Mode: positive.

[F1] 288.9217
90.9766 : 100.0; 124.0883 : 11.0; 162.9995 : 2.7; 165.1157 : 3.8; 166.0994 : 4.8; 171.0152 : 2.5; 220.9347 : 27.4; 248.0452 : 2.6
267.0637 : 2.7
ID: Likely inorganic or metal-containing ion. RT = 6.6 min

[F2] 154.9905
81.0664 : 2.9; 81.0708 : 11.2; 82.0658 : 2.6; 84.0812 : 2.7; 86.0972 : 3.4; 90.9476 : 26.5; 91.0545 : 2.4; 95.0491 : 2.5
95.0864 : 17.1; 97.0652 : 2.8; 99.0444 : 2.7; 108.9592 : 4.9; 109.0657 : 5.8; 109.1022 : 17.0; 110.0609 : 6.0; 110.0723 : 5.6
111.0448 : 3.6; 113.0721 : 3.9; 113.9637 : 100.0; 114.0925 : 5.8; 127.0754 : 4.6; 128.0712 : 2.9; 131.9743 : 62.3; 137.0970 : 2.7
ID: Reads as iron adduct ion (FeC4H7N2O+). RT = 6.6 min

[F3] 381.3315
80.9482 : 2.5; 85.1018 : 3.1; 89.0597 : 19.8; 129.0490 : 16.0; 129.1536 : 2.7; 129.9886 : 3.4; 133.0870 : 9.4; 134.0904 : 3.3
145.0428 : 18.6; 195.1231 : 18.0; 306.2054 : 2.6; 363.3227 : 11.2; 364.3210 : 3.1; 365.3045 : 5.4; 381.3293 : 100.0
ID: Mass differences fit H2O to 363.3227. Small ions: 89.0597 C4H9O2+, 85.1018 C6H13+. RT = 6.6 min

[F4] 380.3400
85.1020 : 17.7 = C6H13+; 89.0597 : 100.0; 90.0636 : 5.7; 90.9776 : 16.5; 107.0710 : 4.7 = C4H11O3+; 107.9676 : 8.2; 129.0491 : 24.1; 133.0859 : 47.1
145.0426 : 24.9; 151.0975 : 5.4 = C6H15O4+; 158.9650 : 3.5; 177.1127 : 5.8; 195.1223 : 58.1 = C8H19O5+; 196.1288 : 6.1; 230.8727 : 3.7; 282.0773 : 3.9
363.3116 : 41.6 = C20H43O5+ (NH3 lost); 364.3208 : 8.1
ID: [M+NH4]+ of C20H42O5; a weak lead is 3,6,9,12-Tetraoxatetracosan-1-ol, CCCCCCCCCCCCOCCOCCOCCOCCO or something close to it. Likely class: Organooxygen compounds. RT = 6.7 min.
Possible structures for C20H42O5 [M+NH4]+ (probability): 3,6,9,12-Tetraoxatetracosan-1-ol, CCCCCCCCCCCCOCCOCCOCCOCCO 0.69; 2-[2-[2-[2-(3-methylundecoxy)ethoxy]ethoxy]ethoxy]ethanol, CCCCCCCCC(C)CCOCCOCCOCCOCCO 0.06; not listed 0.25

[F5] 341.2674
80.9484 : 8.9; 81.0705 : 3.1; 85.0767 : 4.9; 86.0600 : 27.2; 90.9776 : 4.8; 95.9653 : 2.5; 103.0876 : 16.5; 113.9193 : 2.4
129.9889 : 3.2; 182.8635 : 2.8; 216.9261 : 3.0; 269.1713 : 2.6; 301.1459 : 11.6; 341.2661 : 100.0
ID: Composition C18H38NaO4+; not identified further. Another ion of the same compound would help confirm this. RT = 6.7 min

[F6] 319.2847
80.9485 : 12.9; 85.1021 : 23.5 = C6H13+; 89.0597 : 100.0; 133.0869 : 23.2; 151.0983 : 30.1 = C6H15O4+; 184.8909 : 8.4
ID: [M+H]+ of C18H38O4; a weak lead is Triethylene Glycol Monododecyl Ether, CCCCCCCCCCCCOCCOCCOCCO or something close to it. Likely class: Organooxygen compounds. RT = 6.7 min.
Possible structures for C18H38O4 [M+H]+ (probability): Triethylene Glycol Monododecyl Ether, CCCCCCCCCCCCOCCOCCOCCO 0.66; not listed 0.34

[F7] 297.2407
81.0706 : 17.2 = C6H9+; 82.9460 : 4.1; 83.0864 : 17.6 = C6H11+; 90.9772 : 8.2; 93.0711 : 4.6 = C7H9+; 95.0865 : 20.3 = C7H11+; 97.1017 : 15.0 = C7H13+; 107.0862 : 6.9 = C8H11+
109.1018 : 6.3 = C8H13+; 118.0726 : 3.8; 121.1019 : 4.4 = C9H13+; 123.1180 : 7.3 = C9H15+; 135.1185 : 5.6 = C10H15+; 162.9977 : 30.9; 196.1905 : 3.9; 232.9311 : 8.1
247.9172 : 3.7; 250.9414 : 4.7; 256.2671 : 24.2; 279.2360 : 7.3; 297.2394 : 100.0 = precursor
ID: Composition C18H33O3+; not identified further. A better scan would help confirm this. RT = 6.7 min

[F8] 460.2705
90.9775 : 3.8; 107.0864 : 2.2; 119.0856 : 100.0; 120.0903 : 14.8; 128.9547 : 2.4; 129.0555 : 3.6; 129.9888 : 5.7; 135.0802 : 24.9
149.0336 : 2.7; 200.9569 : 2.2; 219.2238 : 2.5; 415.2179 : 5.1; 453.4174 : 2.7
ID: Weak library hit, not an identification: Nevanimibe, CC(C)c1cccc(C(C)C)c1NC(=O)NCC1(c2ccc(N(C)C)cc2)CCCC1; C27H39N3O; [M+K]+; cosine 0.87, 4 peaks. RT = 6.7 min

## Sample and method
Mass spectrometer: Q Exactive
Study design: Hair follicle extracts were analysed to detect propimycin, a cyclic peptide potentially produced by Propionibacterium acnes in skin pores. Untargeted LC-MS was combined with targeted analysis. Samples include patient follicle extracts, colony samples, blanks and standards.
Run type: blank
Study: hair follicles propimycin detection
MassIVE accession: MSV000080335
